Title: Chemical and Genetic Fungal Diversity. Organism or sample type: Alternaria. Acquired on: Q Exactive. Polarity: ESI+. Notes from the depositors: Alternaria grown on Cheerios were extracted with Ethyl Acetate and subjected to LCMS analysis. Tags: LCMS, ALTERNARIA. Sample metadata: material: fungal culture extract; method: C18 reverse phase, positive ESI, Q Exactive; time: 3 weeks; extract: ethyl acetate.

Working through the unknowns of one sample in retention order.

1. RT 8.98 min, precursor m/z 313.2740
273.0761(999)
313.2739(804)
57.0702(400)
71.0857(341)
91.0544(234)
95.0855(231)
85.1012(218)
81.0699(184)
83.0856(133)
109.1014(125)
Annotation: The ion is C19H37O3+. Estimated probability 1.00.
Fragment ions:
313.2739 = precursor
109.1014 = C8H13+
95.0855 = C7H11+
91.0544 = C7H7+
85.1012 = C6H13+
83.0856 = C6H11+
81.0699 = C6H9+
71.0857 = C5H11+
57.0702 = C4H9+

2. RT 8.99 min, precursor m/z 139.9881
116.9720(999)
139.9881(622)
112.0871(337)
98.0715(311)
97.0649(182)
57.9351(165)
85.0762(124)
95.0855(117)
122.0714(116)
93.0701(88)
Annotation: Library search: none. No confident formula.

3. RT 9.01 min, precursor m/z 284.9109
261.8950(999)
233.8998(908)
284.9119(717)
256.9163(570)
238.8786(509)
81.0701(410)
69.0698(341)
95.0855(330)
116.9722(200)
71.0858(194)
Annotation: Reads as inorganic or metal-containing ion. A better scan would help confirm this. Estimated probability 0.78.

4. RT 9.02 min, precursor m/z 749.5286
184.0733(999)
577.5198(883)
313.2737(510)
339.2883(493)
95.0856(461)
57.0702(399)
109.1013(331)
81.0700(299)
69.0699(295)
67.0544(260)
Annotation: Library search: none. No confident formula. Small ions: 109.1013 C8H13+, 95.0856 C7H11+, 81.0700 C6H9+, 69.0699 C5H9+, 67.0544 C5H7+, 57.0702 C4H9+.

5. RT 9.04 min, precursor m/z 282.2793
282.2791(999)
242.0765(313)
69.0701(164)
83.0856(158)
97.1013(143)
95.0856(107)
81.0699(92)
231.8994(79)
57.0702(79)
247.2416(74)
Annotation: The ion is C18H36NO+. Estimated probability 0.99.
Fragment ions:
282.2791 = precursor
247.2416 = C18H31+ (H2O + NH3 lost)
97.1013 = C7H13+
95.0856 = C7H11+
83.0856 = C6H11+
81.0699 = C6H9+
69.0701 = C5H9+
57.0702 = C4H9+

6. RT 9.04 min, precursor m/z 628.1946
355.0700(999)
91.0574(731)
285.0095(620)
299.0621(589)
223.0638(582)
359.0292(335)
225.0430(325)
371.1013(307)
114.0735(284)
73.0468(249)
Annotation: Reads as siloxane background ion. Estimated probability 0.95.

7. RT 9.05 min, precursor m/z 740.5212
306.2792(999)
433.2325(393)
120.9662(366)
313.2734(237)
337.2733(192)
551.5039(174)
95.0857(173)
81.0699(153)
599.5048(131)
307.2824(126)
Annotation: Tentatively LNAPE 18:2/N-18:2, CCCCCC=CCC=CCCCCCCCC(=O)NCCOP(=O)(O)OCC(O)COC(=O)CCCCCCCC=CCC=CCCCCC or a related isomer (C41H74NO8P, [M+H]+). Estimated probability 0.57.
Possible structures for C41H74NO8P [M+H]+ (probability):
LNAPE 18:2/N-18:2, CCCCCC=CCC=CCCCCCCCC(=O)NCCOP(=O)(O)OCC(O)COC(=O)CCCCCCCC=CCC=CCCCCC: 0.57
other: 0.43
Fragment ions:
599.5048 = C39H67O4+
551.5039 = C35H67O4+
337.2733 = C21H37O3+
313.2734 = C19H37O3+
306.2792 = C20H36NO+
95.0857 = C7H11+
81.0699 = C6H9+

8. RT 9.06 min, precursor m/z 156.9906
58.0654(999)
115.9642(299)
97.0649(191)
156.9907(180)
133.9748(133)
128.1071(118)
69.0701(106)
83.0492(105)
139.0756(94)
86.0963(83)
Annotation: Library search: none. No confident formula.

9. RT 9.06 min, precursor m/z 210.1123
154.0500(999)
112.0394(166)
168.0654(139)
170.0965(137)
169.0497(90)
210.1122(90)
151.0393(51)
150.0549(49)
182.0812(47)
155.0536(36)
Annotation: C11H16NO3+; most likely C11H15NO3 as [M+H]+. No structure assigned. Estimated probability 0.87.
Fragment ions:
210.1122 = precursor
182.0812 = C9H12NO3+ (C2H4 lost)
168.0654 = C8H10NO3+ (C3H6 lost)
154.0500 = C7H8NO3+ (C4H8 lost)
151.0393 = C8H7O3+ (C3H9N lost)
150.0549 = C8H8NO2+ (C3H8O lost)
112.0394 = C5H6NO2+ (C6H10O lost)

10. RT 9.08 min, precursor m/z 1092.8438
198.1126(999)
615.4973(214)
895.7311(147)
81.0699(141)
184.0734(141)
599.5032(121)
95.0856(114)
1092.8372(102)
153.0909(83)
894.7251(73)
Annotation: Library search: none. No confident formula. Small ions: 95.0856 C7H11+, 81.0699 C6H9+.

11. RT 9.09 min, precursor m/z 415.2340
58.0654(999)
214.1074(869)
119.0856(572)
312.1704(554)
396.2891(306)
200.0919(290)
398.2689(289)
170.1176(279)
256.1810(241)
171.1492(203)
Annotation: Tentatively Tentoxin, CC(C)CC1NC(=O)C(C)N(C)C(=O)CNC(=O)C(=Cc2ccccc2)N(C)C1=O or a related isomer (C22H30N4O4, [M+H]+). Class: Carboxylic acids and derivatives. Estimated probability 0.51.
Possible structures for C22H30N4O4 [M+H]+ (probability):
Tentoxin, CC(C)CC1NC(=O)C(C)N(C)C(=O)CNC(=O)C(=Cc2ccccc2)N(C)C1=O: 0.51
CC(C)CC1NC(=O)C(=Cc2ccccc2)N(C)C(=O)CNC(=O)C(C)N(C)C1=O: 0.04
CC(C)CC1NC(=O)CNC(=O)C(=Cc2ccccc2)N(C)C(=O)C(C)N(C)C1=O: 0.03
other: 0.42
Fragment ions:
312.1704 = C18H22N3O2+
256.1810 = C16H22N3+
214.1074 = C10H16NO4+
200.0919 = C9H14NO4+
171.1492 = C9H19N2O+
170.1176 = C9H16NO2+
119.0856 = C9H11+
58.0654 = C3H8N+

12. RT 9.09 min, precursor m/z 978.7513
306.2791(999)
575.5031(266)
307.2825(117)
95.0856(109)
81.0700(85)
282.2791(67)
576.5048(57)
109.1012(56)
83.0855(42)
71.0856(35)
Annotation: C57H105NO9P+; most likely C57H104NO9P as [M+H]+. No structure assigned. A better scan would help confirm this. Estimated probability 0.89.
Possible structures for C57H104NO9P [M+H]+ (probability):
CCCCCC=CCC=CCCCCCCCC(=O)NCCOP(=O)(O)OCC(COC(=O)CCCCCCCCCCCCCCC)OC(=O)CCCCCCCC=CCC=CCCCCC: 0.30
CCCCCC=CCC=CCCCCCCCC(=O)NCCOP(=O)(O)OCC(COC(=O)CCCCCCCC=CCC=CCCCCC)OC(=O)CCCCCCCCCCCCCCC: 0.20
other: 0.50
Fragment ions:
575.5031 = C37H67O4+
306.2791 = C20H36NO+
282.2791 = C18H36NO+
109.1012 = C8H13+
95.0856 = C7H11+
83.0855 = C6H11+
81.0700 = C6H9+

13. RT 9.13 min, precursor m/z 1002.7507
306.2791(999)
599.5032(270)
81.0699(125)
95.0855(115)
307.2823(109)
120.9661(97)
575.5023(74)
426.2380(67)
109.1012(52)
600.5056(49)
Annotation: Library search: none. No confident formula. Small ions: 109.1012 C8H13+, 95.0855 C7H11+, 81.0699 C6H9+.

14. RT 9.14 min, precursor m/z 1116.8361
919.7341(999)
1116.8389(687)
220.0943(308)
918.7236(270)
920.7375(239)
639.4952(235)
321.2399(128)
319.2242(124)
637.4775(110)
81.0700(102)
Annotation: Best ion formula, uncertain: C67H116NNaO8P+. This ion alone may not settle the call.

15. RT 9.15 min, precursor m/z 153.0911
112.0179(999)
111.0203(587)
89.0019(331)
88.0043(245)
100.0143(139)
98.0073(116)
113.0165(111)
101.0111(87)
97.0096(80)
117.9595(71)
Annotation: The ion is C9H13O2+. A better scan would help confirm this. Some main peaks are unassigned, so the spectrum may be mixed.

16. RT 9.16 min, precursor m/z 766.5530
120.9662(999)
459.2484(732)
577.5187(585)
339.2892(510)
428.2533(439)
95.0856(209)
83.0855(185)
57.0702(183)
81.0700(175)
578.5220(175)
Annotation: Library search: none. No confident formula. Small ions: 95.0856 C7H11+, 83.0855 C6H11+, 81.0700 C6H9+, 57.0702 C4H9+.

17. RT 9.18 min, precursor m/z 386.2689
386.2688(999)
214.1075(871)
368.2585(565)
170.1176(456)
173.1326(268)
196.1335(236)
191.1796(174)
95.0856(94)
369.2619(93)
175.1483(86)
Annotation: C24H36NO3+; most likely C24H35NO3 as [M+H]+. No structure assigned. Estimated probability 0.92.
Fragment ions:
386.2688 = precursor
368.2585 = C24H34NO2+ (H2O lost)
196.1335 = C11H18NO2+
191.1796 = C14H23+
175.1483 = C13H19+
173.1326 = C13H17+
170.1176 = C9H16NO2+
95.0856 = C7H11+

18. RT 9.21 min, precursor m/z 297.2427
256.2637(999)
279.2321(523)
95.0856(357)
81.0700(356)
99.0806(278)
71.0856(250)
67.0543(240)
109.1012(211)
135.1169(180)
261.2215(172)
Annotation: The ion is C18H33O3+. Estimated probability 1.00.
Fragment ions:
279.2321 = C18H31O2+ (H2O lost)
261.2215 = C18H29O+ (2 H2O lost)
135.1169 = C10H15+
109.1012 = C8H13+
99.0806 = C6H11O+
95.0856 = C7H11+
81.0700 = C6H9+
71.0856 = C5H11+
67.0543 = C5H7+

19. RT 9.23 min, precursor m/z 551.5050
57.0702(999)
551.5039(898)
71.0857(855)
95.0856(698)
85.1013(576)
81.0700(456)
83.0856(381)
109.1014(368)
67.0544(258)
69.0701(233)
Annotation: Best ion formula, uncertain: C35H67O4+.
Fragment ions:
551.5039 = precursor
109.1014 = C8H13+
95.0856 = C7H11+
85.1013 = C6H13+
83.0856 = C6H11+
81.0700 = C6H9+
71.0857 = C5H11+
69.0701 = C5H9+
67.0544 = C5H7+
57.0702 = C4H9+

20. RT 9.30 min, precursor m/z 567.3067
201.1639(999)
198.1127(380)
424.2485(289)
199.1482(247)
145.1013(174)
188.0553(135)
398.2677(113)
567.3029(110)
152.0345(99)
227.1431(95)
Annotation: Best ion formula, uncertain: C32H43N2O7+. Estimated probability 0.58.
Fragment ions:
567.3029 = precursor
424.2485 = C26H34NO4+
398.2677 = C22H38O6+•
227.1431 = C16H19O+
201.1639 = C15H21+
199.1482 = C15H19+
198.1127 = C10H16NO3+
188.0553 = C7H10NO5+
152.0345 = C7H6NO3+
145.1013 = C11H13+

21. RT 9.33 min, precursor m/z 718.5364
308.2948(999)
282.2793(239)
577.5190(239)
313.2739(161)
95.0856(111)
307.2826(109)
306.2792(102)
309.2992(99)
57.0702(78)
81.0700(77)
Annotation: C39H77NO8P+; most likely C39H76NO8P as [M+H]+. No structure assigned. Estimated probability 0.85.
Fragment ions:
577.5190 = C37H69O4+
313.2739 = C19H37O3+
308.2948 = C20H38NO+
306.2792 = C20H36NO+
282.2793 = C18H36NO+
95.0856 = C7H11+
81.0700 = C6H9+
57.0702 = C4H9+

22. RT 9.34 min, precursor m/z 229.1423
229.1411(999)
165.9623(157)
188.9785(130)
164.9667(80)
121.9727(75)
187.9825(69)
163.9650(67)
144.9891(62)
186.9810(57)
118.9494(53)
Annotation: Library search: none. No confident formula.

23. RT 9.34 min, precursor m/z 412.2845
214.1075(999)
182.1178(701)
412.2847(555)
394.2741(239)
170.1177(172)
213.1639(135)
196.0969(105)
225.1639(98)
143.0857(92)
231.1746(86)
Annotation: The ion is C26H38NO3+. Class: Prenol lipids. Estimated probability 0.99.
Fragment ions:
412.2847 = precursor
394.2741 = C26H36NO2+ (H2O lost)
231.1746 = C16H23O+
225.1639 = C17H21+
213.1639 = C16H21+
196.0969 = C10H14NO3+
182.1178 = C10H16NO2+
170.1177 = C9H16NO2+
143.0857 = C11H11+

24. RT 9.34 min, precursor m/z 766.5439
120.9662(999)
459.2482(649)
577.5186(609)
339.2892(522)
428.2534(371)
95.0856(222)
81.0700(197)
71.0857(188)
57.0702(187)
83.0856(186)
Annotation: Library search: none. No confident formula. Small ions: 95.0856 C7H11+, 83.0856 C6H11+, 81.0700 C6H9+, 71.0857 C5H11+, 57.0702 C4H9+.

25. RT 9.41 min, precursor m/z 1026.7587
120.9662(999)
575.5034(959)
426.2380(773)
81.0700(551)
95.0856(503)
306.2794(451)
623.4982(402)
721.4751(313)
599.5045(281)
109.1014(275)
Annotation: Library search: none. No confident formula. Small ions: 109.1014 C8H13+, 95.0856 C7H11+, 81.0700 C6H9+.

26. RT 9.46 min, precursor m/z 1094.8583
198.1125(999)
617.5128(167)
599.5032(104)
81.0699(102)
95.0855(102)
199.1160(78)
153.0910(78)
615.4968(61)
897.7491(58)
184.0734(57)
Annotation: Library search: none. No confident formula. Small ions: 95.0855 C7H11+, 81.0699 C6H9+.

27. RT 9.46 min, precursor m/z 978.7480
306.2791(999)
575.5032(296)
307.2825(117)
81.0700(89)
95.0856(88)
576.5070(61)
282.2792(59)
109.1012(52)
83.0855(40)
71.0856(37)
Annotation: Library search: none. No confident formula. Small ions: 109.1012 C8H13+, 95.0856 C7H11+, 81.0700 C6H9+.

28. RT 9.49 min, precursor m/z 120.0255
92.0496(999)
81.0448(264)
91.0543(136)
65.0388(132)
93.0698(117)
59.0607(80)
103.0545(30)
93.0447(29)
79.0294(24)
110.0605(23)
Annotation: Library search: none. No confident formula.

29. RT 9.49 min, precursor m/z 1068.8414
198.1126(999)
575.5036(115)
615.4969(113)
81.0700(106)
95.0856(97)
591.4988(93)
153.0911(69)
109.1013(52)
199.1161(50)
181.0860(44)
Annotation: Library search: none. No confident formula. Small ions: 153.0911 C9H13O2+, 109.1013 C8H13+, 95.0856 C7H11+, 81.0700 C6H9+.

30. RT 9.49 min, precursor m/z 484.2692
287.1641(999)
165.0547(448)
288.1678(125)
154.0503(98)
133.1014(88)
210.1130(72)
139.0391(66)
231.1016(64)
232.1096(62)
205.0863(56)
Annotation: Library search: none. Formula candidates: C28H38NO6+ 0.78. Assuming C28H38NO6+: main product ions: 287.1641 C18H23O3+, 231.1016 C14H15O3+, 210.1130 C11H16NO3+, 205.0863 C12H13O3+, 165.0547 C9H9O3+, 154.0503 C7H8NO3+, 139.0391 C7H7O3+, 133.1014 C10H13+.
